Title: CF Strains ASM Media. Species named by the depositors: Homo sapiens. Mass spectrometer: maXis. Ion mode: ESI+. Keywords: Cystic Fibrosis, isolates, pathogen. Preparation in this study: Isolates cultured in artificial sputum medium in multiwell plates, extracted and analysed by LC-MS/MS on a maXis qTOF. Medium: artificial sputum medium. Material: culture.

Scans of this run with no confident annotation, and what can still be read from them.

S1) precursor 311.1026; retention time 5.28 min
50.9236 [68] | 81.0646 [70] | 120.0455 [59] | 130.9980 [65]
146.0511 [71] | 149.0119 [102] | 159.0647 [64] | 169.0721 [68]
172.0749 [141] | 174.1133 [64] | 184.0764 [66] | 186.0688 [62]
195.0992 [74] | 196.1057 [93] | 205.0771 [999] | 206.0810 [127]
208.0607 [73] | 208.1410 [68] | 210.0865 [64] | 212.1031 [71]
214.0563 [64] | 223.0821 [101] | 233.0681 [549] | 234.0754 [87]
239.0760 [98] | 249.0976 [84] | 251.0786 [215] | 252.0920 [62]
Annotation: Tentative composition C17H15N2O4+.
Assigned peaks: 234.0754 = C12H12NO4+; 208.0607 = C10H10NO4+; 205.0771 = C14H9N2+; 184.0764 = C12H10NO+; 172.0749 = C11H10NO+; 120.0455 = C7H6NO+
Possible structures for C17H14N2O4 [M+H]+ (probability): COC(=O)c1nc2ccccn2c1-c1cccc(CC(=O)O)c1: 0.15; other: 0.85

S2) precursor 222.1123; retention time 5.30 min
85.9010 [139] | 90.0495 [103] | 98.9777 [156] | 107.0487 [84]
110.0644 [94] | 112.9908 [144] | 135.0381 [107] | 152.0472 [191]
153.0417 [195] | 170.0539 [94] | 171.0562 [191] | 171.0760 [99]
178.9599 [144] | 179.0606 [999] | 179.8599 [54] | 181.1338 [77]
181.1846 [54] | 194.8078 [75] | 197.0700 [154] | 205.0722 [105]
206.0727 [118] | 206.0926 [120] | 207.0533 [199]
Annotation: Tentative composition C12H16NO3+. Much of the strong signal is not assigned to this ion.

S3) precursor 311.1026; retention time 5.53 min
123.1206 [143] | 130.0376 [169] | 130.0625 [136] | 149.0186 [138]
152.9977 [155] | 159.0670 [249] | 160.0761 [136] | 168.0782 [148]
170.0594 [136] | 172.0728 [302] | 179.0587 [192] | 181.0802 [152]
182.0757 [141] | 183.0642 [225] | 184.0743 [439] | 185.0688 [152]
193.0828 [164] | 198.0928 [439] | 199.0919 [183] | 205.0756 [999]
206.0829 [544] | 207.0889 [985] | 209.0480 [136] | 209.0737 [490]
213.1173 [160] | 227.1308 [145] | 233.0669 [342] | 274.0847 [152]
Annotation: Precursor loses C5H8O4 to 179.0587.
